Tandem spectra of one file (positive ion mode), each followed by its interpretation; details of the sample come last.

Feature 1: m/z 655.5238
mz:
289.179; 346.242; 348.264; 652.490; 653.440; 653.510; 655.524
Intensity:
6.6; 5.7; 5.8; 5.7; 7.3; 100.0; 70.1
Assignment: Ion formula probably C42H71O5+. This scan alone may not settle the call. Observed at 829 s.

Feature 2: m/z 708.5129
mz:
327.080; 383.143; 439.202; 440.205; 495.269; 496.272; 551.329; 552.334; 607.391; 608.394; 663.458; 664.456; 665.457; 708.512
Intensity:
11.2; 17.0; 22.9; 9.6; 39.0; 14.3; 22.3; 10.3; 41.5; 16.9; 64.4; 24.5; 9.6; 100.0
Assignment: Precursor loses C2H7N to 663.458. Formula candidates: C37H75NO9P+, score 0.19. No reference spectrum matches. Observed at 834 s.

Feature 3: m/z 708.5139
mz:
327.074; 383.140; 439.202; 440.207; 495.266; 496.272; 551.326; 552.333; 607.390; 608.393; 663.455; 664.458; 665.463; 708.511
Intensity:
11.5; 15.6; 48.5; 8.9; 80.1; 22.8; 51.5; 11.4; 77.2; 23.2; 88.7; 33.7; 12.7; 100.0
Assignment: Precursor loses C2H7N to 663.455. Formula candidates: C37H75NO9P+, score 0.30. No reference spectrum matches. Observed at 836 s.

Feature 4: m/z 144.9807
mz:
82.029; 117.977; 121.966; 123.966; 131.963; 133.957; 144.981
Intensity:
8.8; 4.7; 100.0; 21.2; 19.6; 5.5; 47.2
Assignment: Reads as inorganic or metal-containing ion. Confidence 0.80. Observed at 839 s.

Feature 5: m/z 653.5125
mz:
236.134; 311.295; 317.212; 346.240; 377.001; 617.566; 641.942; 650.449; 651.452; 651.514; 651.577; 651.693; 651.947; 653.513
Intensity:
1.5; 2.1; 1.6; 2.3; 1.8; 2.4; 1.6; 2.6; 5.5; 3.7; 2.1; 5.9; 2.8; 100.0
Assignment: Ion formula probably C40H70NaO5+. This ion alone may not settle the call. Observed at 840 s.

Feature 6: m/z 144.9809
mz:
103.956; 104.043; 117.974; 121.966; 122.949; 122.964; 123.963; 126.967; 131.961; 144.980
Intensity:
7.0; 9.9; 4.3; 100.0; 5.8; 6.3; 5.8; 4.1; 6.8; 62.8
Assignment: Reads as inorganic or metal-containing ion. Confidence 0.80. Observed at 840 s.

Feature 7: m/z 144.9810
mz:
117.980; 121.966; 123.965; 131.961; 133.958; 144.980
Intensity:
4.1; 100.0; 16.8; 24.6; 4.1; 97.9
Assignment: Reads as inorganic or metal-containing ion. Confidence 0.80. Observed at 841 s.

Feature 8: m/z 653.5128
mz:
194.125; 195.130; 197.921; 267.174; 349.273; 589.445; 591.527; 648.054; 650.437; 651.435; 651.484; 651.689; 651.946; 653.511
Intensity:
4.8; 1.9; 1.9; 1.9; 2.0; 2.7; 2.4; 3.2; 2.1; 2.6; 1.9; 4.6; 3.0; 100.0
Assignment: Ion formula probably C40H70NaO5+. This ion alone may not settle the call. Observed at 844 s.

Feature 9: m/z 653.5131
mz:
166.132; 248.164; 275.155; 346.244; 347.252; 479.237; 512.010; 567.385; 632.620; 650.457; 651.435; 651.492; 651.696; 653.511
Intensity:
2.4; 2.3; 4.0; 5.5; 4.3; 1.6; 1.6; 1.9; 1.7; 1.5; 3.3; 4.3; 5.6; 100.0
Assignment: Ion formula probably C40H70NaO5+. This ion alone may not settle the call. Observed at 845 s.

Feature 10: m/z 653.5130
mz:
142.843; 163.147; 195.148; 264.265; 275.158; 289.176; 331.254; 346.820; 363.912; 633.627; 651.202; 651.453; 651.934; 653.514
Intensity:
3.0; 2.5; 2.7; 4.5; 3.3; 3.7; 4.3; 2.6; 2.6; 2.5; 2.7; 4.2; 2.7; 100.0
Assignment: Ion formula probably C40H70NaO5+. This ion alone may not settle the call. Observed at 849 s.

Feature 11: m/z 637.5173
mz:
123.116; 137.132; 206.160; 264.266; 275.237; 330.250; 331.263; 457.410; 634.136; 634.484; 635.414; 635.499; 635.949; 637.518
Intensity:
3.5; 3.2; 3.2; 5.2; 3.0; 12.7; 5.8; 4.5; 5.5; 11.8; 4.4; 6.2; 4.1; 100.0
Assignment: Ion formula probably C40H70NaO4+. This ion alone may not settle the call. Observed at 854 s.

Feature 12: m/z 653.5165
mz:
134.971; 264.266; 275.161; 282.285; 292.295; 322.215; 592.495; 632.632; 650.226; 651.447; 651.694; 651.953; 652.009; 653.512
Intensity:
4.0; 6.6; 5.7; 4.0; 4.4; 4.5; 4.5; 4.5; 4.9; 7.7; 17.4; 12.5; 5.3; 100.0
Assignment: Ion formula probably C40H70NaO5+. This ion alone may not settle the call. Observed at 856 s.

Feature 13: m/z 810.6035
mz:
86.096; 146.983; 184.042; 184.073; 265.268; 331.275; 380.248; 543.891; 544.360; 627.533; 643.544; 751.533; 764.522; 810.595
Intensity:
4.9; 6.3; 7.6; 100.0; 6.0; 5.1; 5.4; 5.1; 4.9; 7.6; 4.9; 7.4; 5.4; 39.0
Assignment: Likely the lipid PC 38:4 (C46H84NO8P, [M+H]+). Confidence 0.75. Observed at 856 s.
Assigned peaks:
  86.096: C5H12N+
  146.983: C4H4O4P+
  627.533: C41H71O4+ (C5H14NO4P lost)
  810.595: precursor

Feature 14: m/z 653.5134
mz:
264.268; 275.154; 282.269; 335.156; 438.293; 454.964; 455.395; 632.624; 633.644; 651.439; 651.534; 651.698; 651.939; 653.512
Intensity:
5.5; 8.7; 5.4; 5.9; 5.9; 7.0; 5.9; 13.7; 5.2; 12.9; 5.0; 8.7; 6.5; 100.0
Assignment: Ion formula probably C40H70NaO5+. This ion alone may not settle the call. Observed at 858 s.

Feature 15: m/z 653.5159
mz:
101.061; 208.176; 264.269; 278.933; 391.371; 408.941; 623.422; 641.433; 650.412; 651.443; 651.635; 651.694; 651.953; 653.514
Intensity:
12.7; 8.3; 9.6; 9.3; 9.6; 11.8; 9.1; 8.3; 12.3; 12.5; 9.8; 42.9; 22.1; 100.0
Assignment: Ion formula probably C40H70NaO5+. This ion alone may not settle the call. Observed at 862 s.

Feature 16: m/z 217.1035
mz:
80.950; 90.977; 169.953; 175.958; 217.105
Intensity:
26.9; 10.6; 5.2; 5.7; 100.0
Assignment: Reads as inorganic or metal-containing ion. This scan alone may not settle the call. Confidence 0.78. Observed at 863 s.

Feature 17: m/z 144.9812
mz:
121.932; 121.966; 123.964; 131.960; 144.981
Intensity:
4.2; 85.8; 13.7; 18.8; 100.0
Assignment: Reads as inorganic or metal-containing ion. Confidence 0.80. Observed at 871 s.

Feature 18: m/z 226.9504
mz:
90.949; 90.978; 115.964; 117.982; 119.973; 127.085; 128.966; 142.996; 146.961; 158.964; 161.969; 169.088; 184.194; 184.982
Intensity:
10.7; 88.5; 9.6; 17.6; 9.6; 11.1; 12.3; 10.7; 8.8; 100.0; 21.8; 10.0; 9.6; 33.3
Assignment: Reads as inorganic or metal-containing ion. Confidence 0.80. Observed at 871 s.

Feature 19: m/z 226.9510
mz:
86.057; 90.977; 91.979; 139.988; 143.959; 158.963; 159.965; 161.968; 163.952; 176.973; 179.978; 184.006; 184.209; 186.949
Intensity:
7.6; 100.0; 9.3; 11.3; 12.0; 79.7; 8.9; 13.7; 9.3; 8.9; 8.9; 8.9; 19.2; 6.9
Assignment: Reads as inorganic or metal-containing ion. Confidence 0.80. Observed at 872 s.

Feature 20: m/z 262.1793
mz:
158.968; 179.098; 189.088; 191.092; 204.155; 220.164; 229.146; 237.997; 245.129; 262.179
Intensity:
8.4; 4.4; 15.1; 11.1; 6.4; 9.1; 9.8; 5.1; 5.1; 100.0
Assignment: Ion formula probably C16H24NO2+. Observed at 872 s.

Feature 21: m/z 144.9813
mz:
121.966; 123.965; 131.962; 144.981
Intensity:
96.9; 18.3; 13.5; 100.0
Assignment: Reads as inorganic or metal-containing ion. Confidence 0.80. Observed at 873 s.

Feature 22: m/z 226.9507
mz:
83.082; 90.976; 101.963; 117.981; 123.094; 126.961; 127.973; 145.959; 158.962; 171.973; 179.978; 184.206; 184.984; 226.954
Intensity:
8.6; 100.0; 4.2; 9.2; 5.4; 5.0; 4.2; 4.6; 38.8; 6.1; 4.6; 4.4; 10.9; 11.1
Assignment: Reads as inorganic or metal-containing ion. Confidence 0.80. Observed at 873 s.

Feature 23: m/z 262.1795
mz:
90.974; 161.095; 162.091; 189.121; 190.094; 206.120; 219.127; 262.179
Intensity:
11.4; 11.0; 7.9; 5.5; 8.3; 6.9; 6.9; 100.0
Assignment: Ion formula probably C16H24NO2+. This scan alone may not settle the call. Observed at 873 s.

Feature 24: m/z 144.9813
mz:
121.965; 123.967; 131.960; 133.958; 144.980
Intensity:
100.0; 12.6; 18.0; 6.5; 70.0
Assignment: Reads as inorganic or metal-containing ion. Confidence 0.80. Observed at 874 s.

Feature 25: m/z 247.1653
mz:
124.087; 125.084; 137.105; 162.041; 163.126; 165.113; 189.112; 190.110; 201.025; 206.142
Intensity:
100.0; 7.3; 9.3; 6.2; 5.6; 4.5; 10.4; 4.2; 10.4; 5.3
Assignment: Ion formula probably C12H19N6+. Confidence 0.74. Observed at 875 s.
Assigned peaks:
  124.087: C6H10N3+ (C6H9N3 lost)
  137.105: C8H13N2+ (C4H6N4 lost)
  165.113: C8H13N4+ (C4H6N2 lost)
  189.112: C10H13N4+ (C2H6N2 lost)

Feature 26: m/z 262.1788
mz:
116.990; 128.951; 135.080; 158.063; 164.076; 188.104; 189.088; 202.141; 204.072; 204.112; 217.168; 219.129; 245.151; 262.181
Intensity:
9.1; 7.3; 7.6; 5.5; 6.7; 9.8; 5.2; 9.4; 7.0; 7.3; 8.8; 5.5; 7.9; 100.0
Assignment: Ion formula probably C16H24NO2+. This scan alone may not settle the call. Observed at 875 s.

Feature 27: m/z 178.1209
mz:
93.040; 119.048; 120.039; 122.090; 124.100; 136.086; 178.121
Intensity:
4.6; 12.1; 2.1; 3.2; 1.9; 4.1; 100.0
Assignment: Composition C11H16NO+; not identified further. This scan alone may not settle the call. Confidence 0.95. Observed at 875 s.
Assigned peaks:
  119.048: C8H7O+ (C3H9N lost)
  178.121: precursor

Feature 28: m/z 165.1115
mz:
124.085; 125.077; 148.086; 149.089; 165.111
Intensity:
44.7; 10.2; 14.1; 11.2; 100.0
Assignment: Ion formula probably C8H13N4+. This scan alone may not settle the call. Confidence 0.84. Observed at 876 s.
Assigned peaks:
  124.085: C6H10N3+ (C2H3N lost)
  148.086: C8H10N3+ (NH3 lost)
  165.111: precursor

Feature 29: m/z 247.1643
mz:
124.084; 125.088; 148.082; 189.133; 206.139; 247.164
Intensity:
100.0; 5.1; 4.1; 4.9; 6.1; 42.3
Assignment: Ion formula probably C12H19N6+. This scan alone may not settle the call. Some main peaks are unassigned, so the spectrum may be mixed. Observed at 876 s.

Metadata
Sample origin: Mus musculus
Mass spectrometer: maXis
Preparation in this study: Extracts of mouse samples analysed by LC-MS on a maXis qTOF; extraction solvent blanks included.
Model: MUP-uPA
Genotype: wild type
Dataset: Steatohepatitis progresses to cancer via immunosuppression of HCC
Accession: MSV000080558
